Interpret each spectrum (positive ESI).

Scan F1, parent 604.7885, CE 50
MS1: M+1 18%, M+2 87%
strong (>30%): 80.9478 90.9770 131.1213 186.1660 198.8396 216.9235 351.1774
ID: Reads as inorganic or metal-containing ion. Retention time: 510 s.

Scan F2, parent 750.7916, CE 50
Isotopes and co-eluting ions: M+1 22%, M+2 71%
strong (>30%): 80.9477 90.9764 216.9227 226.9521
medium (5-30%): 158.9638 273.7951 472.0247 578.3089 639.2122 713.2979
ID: Probably not a sample metabolite as such: salt cluster ion, C9H9O18Cl2Na12+. Retention time: 510 s.

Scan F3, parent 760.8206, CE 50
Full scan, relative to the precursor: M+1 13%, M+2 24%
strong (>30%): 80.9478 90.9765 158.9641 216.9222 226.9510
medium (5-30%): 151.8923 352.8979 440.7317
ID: Probably not a sample metabolite as such: salt cluster ion, C10H10O20ClNa12+. Retention time: 510 s.

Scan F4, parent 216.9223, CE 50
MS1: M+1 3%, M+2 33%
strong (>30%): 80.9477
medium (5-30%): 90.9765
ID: Probably not a sample metabolite as such: salt cluster ion, C2O2ClF3Na3+. Retention time: 511 s.

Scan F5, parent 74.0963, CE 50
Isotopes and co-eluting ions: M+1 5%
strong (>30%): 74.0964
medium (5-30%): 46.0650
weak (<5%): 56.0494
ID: Composition C4H12N+; not identified further. Likely class: Organonitrogen compounds. Retention time: 511 s.
Peaks: 46.0650 C2H8N+ loss of C2H4 | 74.0964 precursor

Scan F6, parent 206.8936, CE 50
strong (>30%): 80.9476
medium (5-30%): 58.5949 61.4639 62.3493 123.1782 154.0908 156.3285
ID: Probably not a sample metabolite as such: salt cluster ion, CHO2Cl2Na4+. A better scan would help confirm this. Retention time: 511 s.

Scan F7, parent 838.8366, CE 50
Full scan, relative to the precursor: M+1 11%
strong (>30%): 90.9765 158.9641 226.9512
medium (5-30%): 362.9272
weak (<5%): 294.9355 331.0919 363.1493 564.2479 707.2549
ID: Probably not a sample metabolite as such: salt cluster ion, C12H12O24Na13+. A better scan would help confirm this. Retention time: 511 s.

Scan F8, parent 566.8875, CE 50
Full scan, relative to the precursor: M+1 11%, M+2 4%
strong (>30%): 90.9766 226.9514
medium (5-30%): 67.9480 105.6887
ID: Probably not a sample metabolite as such: salt cluster ion, C8H8O16Na9+. Retention time: 511 s.

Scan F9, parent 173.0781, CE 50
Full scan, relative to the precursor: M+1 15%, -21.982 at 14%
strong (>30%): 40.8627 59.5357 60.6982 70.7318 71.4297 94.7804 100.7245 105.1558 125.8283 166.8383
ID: Composition C6H14NaO4+; not identified further. Another ion of the same compound would help confirm this. Some main peaks are unassigned, so the spectrum may be mixed. Retention time: 511 s.

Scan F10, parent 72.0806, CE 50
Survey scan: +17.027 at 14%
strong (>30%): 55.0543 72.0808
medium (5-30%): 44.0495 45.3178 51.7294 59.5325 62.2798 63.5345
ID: Likely formula C4H9N ([M+H]+, ion C4H10N+). Retention time: 511 s.
Peaks: 44.0495 C2H6N+ loss of C2H4 | 55.0543 C4H7+ loss of NH3 | 72.0808 precursor
Ranked candidates: Pyrrolidine, C1CCNC1 as [M+H]+: 22% | 1-aminobutan-2-ol, CCC(O)CN as [M+H-H2O]+: 3% | not listed: 75%

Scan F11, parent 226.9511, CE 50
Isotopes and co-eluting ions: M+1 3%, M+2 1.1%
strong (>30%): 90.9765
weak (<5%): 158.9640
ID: Probably not a sample metabolite as such: salt cluster ion, C3H3O6Na4+. Retention time: 512 s.

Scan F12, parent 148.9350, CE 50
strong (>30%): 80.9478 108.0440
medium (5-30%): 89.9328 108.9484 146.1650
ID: Reads as inorganic or metal-containing ion. Retention time: 512 s.

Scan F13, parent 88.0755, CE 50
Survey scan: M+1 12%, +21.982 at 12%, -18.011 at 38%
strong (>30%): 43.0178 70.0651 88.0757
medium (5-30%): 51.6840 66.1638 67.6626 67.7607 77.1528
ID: Likely formula C4H9NO ([M+H]+, ion C4H10NO+). Retention time: 512 s.
Peaks: 43.0178 C2H3O+ loss of C2H7N | 70.0651 C4H8N+ loss of H2O | 88.0757 precursor
Ranked candidates for C4H9NO [M+H]+: Dimethylacetamide, CC(=O)N(C)C: 24% | 3-aminobutan-2-one, CC(=O)C(C)N: 7% | pyrrolidin-3-ol, OC1CCNC1: 4% | 2-(1-Aziridinyl)ethanol, OCCN1CC1: 3% | not listed: 62%

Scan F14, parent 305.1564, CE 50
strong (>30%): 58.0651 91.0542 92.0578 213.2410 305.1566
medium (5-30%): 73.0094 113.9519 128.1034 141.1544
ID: By mass alone: 91.0542 C7H7+, 58.0651 C3H8N+. Possible markers: 91.0542 (benzyl or tropylium). No confident formula. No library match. The spectrum may be mixed. Retention time: 513 s.

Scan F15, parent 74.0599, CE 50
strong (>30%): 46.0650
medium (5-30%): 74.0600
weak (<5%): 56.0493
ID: [M+H]+ of C3H7NO; best candidate, uncertain: Dimethylformamide, CN(C)C=O. The spectrum may be mixed. Retention time: 513 s.
Peaks: 46.0650 C2H8N+ loss of CO | 56.0493 C3H6N+ loss of H2O | 74.0600 precursor
Ranked candidates for C3H7NO [M+H]+: Dimethylformamide, CN(C)C=O: 53% | N-Methylacetamide, CNC(C)=O: 13% | Aminoacetone, CC(=O)CN: 4% | Propanamide, CCC(N)=O: 3% | not listed: 27%

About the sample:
Organism or sample type: Homo sapiens (uninfected)
Instrument: Thermo Orbitrap Exploris 240
Time: 8 h
Dose: 41 µM
Health: uninfected
Material: red blood cells
This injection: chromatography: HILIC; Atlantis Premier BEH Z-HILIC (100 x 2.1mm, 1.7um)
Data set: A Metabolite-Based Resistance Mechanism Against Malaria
